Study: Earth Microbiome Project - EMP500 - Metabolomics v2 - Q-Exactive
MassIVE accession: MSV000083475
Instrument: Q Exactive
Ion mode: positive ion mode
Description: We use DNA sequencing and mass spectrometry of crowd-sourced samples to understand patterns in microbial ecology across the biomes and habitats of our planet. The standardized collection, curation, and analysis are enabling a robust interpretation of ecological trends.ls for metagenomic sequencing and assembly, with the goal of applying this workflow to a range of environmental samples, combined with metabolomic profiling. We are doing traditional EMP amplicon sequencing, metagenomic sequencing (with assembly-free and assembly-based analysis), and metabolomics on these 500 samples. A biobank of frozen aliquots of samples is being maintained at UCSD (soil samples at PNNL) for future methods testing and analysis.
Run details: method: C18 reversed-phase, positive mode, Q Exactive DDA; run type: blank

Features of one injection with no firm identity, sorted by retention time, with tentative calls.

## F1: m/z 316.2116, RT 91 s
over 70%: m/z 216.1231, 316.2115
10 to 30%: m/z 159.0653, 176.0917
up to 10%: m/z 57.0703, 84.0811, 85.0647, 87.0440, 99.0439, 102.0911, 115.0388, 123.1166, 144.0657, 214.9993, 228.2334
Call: Tentatively COC(=O)CCC(=O)OCCN1C(C)(C)CC(O)CC1(C)C (C16H29NO5, [M+H]+).
Peak assignments: m/z 316.2115 precursor; m/z 216.1231 C10H18NO4+; m/z 176.0917 C7H14NO4+; m/z 159.0653 C7H11O4+; m/z 144.0657 C6H10NO3+; m/z 123.1166 C9H15+; m/z 115.0388 C5H7O3+; m/z 102.0911 C5H12NO+; m/z 99.0439 C5H7O2+; m/z 87.0440 C4H7O2+; m/z 85.0647 C5H9O+; m/z 57.0703 C4H9+
Chance of each structure for C16H29NO5 [M+H]+: 65% COC(=O)CCC(=O)OCCN1C(C)(C)CC(O)CC1(C)C; 6% C=C(CC(=O)OC)OOCCN1C(C)(C)CC(O)CC1(C)C; 3% COC(=O)CCC(=O)OCCN1C(C)(C)CCC(O)C1(C)C; 26% not listed

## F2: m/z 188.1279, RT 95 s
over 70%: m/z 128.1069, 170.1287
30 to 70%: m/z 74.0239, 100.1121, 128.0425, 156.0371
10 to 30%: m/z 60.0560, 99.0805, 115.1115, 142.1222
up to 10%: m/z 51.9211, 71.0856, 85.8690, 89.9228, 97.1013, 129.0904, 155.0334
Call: Tentatively 2-amino-4-oxononanoic acid, CCCCCC(=O)CC(N)C(=O)O (C9H17NO3, [M+H]+).
Peak assignments: m/z 142.1222 C8H16NO+ (loss of CH2O2); m/z 129.0904 C7H13O2+ (loss of C2H5NO); m/z 128.1069 C7H14NO+ (loss of C2H4O2); m/z 115.1115 C7H15O+ (loss of C2H3NO2); m/z 100.1121 C6H14N+ (loss of C3H4O3); m/z 99.0805 C6H11O+ (loss of C3H7NO2); m/z 97.1013 C7H13+ (loss of C2H5NO3); m/z 74.0239 C2H4NO2+; m/z 71.0856 C5H11+
Chance of each structure for C9H17NO3 [M+H]+: 53% 2-amino-4-oxononanoic acid, CCCCCC(=O)CC(N)C(=O)O; 47% not listed

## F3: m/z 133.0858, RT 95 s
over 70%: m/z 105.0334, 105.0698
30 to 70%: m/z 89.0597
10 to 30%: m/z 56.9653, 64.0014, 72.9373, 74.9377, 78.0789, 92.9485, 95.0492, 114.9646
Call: C6H13O3+; most likely C6H12O3 as [M+H]+. No structure assigned.

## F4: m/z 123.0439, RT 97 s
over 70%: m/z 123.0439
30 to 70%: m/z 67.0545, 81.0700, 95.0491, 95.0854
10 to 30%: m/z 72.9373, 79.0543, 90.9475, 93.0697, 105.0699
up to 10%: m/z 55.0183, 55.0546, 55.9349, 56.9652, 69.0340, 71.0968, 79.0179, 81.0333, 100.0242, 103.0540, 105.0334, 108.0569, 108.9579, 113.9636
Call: C7H7O2+; most likely C7H6O2 as [M+H]+. No structure assigned.

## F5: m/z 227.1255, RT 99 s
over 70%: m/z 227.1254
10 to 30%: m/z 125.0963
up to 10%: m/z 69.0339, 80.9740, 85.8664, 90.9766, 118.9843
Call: Ion formula probably C10H20NaO4+. This ion alone may not settle the call.
Peak assignments: m/z 227.1254 precursor; m/z 125.0963 C8H13O+; m/z 69.0339 C4H5O+

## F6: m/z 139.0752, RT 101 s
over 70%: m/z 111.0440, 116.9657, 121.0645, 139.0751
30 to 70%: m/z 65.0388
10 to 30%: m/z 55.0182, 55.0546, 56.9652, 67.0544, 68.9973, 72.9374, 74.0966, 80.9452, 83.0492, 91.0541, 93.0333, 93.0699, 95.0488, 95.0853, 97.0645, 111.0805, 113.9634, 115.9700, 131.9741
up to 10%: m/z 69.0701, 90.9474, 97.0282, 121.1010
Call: C8H11O2+; most likely C8H10O2 as [M+H]+. No structure assigned.
Peak assignments: m/z 139.0751 precursor; m/z 121.0645 C8H9O+ (loss of H2O); m/z 111.0805 C7H11O+ (loss of CO); m/z 111.0440 C6H7O2+ (loss of C2H4); m/z 97.0645 C6H9O+ (loss of C2H2O); m/z 97.0282 C5H5O2+ (loss of C3H6); m/z 95.0853 C7H11+ (loss of CO2); m/z 95.0488 C6H7O+ (loss of C2H4O); m/z 93.0699 C7H9+ (loss of CH2O2); m/z 93.0333 C6H5O+ (loss of C2H6O); m/z 91.0541 C7H7+ (loss of CH4O2); m/z 83.0492 C5H7O+ (loss of C3H4O); m/z 69.0701 C5H9+ (loss of C3H2O2); m/z 68.9973 C3HO2+ (loss of C5H10); m/z 67.0544 C5H7+ (loss of C3H4O2); m/z 65.0388 C5H5+ (loss of C3H6O2); m/z 55.0546 C4H7+ (loss of C4H4O2); m/z 55.0182 C3H3O+ (loss of C5H8O)

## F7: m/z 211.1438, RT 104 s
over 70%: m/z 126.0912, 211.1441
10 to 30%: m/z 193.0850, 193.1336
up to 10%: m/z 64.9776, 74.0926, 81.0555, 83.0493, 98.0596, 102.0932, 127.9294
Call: Tentatively 1-[3-(2-oxopyrrolidin-1-yl)propyl]pyrrolidin-2-one, O=C1CCCN1CCCN1CCCC1=O (C11H18N2O2, [M+H]+).
Peak assignments: m/z 211.1441 precursor; m/z 193.1336 C11H17N2O+ (loss of H2O); m/z 126.0912 C7H12NO+ (loss of C4H7NO); m/z 98.0596 C5H8NO+; m/z 83.0493 C5H7O+
Chance of each structure for C11H18N2O2 [M+H]+: 59% 1-[3-(2-oxopyrrolidin-1-yl)propyl]pyrrolidin-2-one, O=C1CCCN1CCCN1CCCC1=O; 41% not listed

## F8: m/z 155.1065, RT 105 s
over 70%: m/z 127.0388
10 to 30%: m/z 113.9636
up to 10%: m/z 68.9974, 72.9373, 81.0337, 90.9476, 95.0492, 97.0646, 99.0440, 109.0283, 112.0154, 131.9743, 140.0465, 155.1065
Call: Ion formula C9H15O2+; adduct and structure open. A better scan would help confirm this. Some main peaks are unassigned, so the spectrum may be mixed.
